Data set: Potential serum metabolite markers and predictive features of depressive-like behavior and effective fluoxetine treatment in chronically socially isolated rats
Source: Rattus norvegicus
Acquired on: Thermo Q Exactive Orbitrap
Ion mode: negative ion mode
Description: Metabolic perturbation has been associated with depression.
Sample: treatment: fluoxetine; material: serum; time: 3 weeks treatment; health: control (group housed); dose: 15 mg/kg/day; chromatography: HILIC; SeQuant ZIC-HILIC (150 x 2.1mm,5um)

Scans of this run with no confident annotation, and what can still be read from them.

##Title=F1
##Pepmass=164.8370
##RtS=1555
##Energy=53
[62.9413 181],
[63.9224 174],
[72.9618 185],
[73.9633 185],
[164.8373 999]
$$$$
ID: Reads as inorganic or metal-containing ion. (p = 0.65)

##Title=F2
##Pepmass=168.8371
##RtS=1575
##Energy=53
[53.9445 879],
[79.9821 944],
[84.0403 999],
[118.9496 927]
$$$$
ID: Reads as inorganic or metal-containing ion. (p = 0.65)

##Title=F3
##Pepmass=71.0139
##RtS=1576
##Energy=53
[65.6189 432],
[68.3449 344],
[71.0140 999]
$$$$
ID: Best ion formula, uncertain: C3H3O2-. This ion alone may not settle the call.

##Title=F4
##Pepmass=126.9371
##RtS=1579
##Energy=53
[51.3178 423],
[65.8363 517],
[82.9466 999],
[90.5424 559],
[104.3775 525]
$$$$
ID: Reads as inorganic or metal-containing ion. A better scan would help confirm this. (p = 0.78)

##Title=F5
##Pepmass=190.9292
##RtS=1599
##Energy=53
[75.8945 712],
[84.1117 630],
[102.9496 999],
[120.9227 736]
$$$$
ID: Reads as inorganic or metal-containing ion. (p = 0.65)

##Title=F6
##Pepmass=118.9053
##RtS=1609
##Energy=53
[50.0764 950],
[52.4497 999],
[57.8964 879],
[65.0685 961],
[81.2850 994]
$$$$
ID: Reads as inorganic or metal-containing ion. A better scan would help confirm this. (p = 0.78)

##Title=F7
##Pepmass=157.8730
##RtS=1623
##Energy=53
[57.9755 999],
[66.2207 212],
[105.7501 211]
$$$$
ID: Reads as inorganic or metal-containing ion. A better scan would help confirm this. (p = 0.78)

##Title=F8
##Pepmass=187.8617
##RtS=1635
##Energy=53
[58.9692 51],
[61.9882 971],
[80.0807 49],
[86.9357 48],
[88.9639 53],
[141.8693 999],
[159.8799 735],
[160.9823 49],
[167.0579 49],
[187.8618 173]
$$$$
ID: Reads as inorganic or metal-containing ion. (p = 0.80)

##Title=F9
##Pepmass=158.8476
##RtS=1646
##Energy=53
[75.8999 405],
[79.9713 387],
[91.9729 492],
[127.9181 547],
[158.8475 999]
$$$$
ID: Reads as inorganic or metal-containing ion. (p = 0.65)

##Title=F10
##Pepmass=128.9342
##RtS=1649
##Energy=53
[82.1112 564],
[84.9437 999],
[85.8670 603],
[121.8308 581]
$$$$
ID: Reads as inorganic or metal-containing ion. (p = 0.65) The spectrum may be mixed.

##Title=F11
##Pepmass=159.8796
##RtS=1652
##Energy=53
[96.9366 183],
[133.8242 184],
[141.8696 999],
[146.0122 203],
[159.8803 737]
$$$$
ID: Reads as inorganic or metal-containing ion. (p = 0.65)

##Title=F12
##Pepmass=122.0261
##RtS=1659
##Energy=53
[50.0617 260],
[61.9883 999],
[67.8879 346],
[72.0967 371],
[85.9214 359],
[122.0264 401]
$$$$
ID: Reads as inorganic or metal-containing ion. A better scan would help confirm this. (p = 0.78)

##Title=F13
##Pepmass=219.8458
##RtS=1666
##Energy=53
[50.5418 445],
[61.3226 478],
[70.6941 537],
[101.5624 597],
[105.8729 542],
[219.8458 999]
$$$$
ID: Reads as inorganic or metal-containing ion. A better scan would help confirm this. (p = 0.78)

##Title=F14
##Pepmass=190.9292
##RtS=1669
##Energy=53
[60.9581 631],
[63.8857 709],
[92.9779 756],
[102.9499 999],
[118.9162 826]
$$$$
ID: Reads as inorganic or metal-containing ion. (p = 0.65)

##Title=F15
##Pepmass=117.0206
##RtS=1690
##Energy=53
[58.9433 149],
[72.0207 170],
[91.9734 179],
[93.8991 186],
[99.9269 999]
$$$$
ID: Reads as inorganic or metal-containing ion. (p = 0.65) The spectrum may be mixed.

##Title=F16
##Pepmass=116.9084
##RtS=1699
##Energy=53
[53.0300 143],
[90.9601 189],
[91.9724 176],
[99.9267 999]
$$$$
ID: Reads as inorganic or metal-containing ion. (p = 0.65) The spectrum may be mixed.
